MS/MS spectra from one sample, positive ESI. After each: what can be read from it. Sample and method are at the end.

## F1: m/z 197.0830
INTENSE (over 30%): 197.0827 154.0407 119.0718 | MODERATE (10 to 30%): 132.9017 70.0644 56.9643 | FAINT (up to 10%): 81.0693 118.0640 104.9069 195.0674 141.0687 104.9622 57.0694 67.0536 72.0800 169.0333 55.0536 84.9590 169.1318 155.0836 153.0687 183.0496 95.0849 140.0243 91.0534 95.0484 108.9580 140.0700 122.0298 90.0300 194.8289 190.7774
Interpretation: Tentatively 1-(3-Chlorophenyl)piperazine, Clc1cccc(N2CCNCC2)c1 (C10H13ClN2, [M+H]+). This spectrum alone may not be enough to confirm it. RT 560 s.
Peaks:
197.0827 C10H14ClN2+ (precursor)
154.0407 C8H9ClN+ loss of C2H5N
119.0718 C8H9N+•
118.0640 C8H8N+ loss of C2H6ClN
81.0693 C6H9+
72.0800 C4H10N+
70.0644 C4H8N+
67.0536 C5H7+
57.0694 C4H9+
55.0536 C4H7+
Possible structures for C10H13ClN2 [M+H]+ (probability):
1-(3-Chlorophenyl)piperazine, Clc1cccc(N2CCNCC2)c1: 0.55
something else: 0.45

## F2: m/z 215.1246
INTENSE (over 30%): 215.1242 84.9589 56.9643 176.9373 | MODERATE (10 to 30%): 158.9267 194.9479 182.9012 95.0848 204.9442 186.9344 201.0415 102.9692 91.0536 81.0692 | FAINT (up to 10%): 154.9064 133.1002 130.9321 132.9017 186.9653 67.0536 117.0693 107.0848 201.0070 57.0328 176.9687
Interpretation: No confident match or formula. RT 534 s.

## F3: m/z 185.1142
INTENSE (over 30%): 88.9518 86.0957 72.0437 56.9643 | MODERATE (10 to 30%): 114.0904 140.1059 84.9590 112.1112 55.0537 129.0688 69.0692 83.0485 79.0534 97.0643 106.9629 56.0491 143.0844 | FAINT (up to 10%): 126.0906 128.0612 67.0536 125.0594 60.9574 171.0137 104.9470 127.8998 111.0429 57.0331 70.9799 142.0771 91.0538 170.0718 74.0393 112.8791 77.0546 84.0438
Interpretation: Fragments with one fitting formula: 140.1059 C8H14NO+, 126.0906 C7H12NO+, 114.0904 C6H12NO+, 112.1112 C7H14N+, 111.0429 C6H7O2+. RT 537 s.

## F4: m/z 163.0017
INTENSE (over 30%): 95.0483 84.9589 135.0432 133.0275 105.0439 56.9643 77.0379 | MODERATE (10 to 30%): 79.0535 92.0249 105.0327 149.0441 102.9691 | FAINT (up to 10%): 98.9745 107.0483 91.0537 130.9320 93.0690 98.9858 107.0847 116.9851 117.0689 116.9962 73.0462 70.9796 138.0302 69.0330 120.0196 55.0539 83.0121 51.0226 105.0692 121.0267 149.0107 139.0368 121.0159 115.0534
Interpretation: Probably not a sample metabolite as such: calcium adduct ion, CaC2H7N2O4+. RT 548 s.

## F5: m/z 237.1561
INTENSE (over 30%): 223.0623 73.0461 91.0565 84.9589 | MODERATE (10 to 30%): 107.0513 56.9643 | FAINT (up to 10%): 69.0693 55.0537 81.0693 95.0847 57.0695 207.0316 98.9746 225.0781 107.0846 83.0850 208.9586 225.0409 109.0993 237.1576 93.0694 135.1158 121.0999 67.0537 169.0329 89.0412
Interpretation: Fragments with one fitting formula: 95.0847 C7H11+, 81.0693 C6H9+, 69.0693 C5H9+, 57.0695 C4H9+, 55.0537 C4H7+. RT 548 s.

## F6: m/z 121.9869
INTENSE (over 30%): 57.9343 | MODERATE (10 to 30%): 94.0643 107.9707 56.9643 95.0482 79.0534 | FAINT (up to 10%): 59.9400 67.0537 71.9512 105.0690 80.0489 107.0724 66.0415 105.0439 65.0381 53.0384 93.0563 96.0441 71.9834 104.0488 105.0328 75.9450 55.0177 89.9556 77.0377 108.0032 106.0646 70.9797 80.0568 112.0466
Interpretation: Unassigned. RT 536 s.

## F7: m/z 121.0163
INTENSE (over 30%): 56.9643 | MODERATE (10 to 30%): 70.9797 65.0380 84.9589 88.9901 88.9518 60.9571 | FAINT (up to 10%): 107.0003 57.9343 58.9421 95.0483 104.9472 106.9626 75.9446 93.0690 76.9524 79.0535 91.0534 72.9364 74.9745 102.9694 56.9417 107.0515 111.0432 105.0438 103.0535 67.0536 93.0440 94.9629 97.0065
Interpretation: Probably not a sample metabolite as such: calcium adduct ion, CaC2H9O3+. RT 547 s.

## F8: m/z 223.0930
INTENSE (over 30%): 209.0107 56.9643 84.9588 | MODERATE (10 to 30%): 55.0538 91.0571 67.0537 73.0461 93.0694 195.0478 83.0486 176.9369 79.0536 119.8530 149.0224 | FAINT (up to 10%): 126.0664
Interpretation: Ion formula probably C10H16NaO4+. Some main peaks are unassigned, so the spectrum may be mixed. RT 561 s.

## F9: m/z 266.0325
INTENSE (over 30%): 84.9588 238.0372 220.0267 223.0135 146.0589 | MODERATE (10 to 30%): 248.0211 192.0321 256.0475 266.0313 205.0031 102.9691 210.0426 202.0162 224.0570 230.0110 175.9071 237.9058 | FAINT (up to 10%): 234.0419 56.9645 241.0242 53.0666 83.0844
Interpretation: Losses from the precursor: H2O to 248.0211, CO to 238.0372, CH2O2 to 220.0267, C2H2O3 to 192.0321. Fragments with one fitting formula: 83.0844 C6H11+. RT 551 s.

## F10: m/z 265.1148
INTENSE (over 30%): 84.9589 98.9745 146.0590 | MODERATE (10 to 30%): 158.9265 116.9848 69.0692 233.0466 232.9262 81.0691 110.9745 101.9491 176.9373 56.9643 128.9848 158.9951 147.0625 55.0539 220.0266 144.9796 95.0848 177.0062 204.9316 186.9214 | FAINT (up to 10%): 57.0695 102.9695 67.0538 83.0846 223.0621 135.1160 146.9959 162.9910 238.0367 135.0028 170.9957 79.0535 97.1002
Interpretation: Ion formula probably C11H18N2NaO4+. Another ion of the same compound would help confirm this. Some main peaks are unassigned, so the spectrum may be mixed. RT 550 s.

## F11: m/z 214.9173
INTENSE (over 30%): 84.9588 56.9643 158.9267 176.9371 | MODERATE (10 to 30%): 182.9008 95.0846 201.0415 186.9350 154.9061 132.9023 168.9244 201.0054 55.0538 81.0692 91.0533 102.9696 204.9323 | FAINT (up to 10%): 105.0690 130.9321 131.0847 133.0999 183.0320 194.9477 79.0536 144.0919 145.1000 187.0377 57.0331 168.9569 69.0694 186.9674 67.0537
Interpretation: Reads as inorganic or metal-containing ion. This scan alone may not settle the call. RT 536 s.

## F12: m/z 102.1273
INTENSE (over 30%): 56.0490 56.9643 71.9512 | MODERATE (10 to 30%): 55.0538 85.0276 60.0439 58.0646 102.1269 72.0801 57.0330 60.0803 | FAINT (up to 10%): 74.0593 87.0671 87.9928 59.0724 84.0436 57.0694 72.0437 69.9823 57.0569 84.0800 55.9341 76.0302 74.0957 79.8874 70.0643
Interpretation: Ion formula probably C6H16N+. RT 538 s.

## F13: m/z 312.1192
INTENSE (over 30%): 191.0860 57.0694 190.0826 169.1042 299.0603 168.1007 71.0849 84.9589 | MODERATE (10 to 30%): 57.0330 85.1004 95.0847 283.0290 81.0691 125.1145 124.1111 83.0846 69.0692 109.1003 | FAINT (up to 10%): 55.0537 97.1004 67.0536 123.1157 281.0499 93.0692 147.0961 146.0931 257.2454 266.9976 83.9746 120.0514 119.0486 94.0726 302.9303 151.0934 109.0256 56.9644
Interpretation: Ion formula C16H19NNaO4+; adduct and structure open. Class: Benzene and substituted derivatives. This scan alone may not settle the call. RT 542 s.
Peaks:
190.0826 C9H13NNaO2+
168.1007 C9H14NO2+
146.0931 C8H13NNa+
124.1111 C8H14N+
123.1157 C9H15+
109.1003 C8H13+
97.1004 C7H13+
95.0847 C7H11+
93.0692 C7H9+
85.1004 C6H13+
83.0846 C6H11+
81.0691 C6H9+
71.0849 C5H11+
69.0692 C5H9+
67.0536 C5H7+
57.0694 C4H9+
57.0330 C3H5O+
55.0537 C4H7+

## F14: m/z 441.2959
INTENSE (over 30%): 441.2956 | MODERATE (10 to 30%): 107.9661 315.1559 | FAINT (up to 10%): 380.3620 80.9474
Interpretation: Ion formula probably C26H42NaO4+. RT 550 s.

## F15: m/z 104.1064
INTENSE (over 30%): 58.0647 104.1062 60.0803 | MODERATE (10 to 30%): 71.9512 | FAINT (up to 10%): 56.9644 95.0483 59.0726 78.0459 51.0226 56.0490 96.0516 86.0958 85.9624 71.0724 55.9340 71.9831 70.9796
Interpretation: Tentatively Choline, C[N+](C)(C)CCO or a related isomer (C5H14NO, [M]+). Class: Organonitrogen compounds. RT 561 s.
Peaks:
104.1062 C5H14NO+ (precursor)
60.0803 C3H10N+ loss of C2H4O
58.0647 C3H8N+ loss of C2H6O
Possible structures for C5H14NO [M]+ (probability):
Choline, C[N+](C)(C)CCO: 0.45
something else: 0.55

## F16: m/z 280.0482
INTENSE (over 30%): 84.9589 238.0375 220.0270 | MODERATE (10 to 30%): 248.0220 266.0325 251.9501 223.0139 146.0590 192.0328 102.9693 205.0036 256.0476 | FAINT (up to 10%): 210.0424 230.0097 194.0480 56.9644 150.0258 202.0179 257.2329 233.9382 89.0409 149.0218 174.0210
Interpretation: Losses from the precursor: CH4O to 248.0220, C2H2O to 238.0375, C2H4O2 to 220.0270. RT 552 s.

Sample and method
Sample origin: Homo sapiens
Acquired on: Orbitrap Fusion Lumos
Study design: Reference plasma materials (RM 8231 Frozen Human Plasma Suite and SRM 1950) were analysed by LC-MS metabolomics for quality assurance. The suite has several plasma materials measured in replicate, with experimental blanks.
Material: plasma (NIST SRM 1950)
Method: C18 HSS T3, positive mode
Extract: cold ethanol protein precipitation
Title: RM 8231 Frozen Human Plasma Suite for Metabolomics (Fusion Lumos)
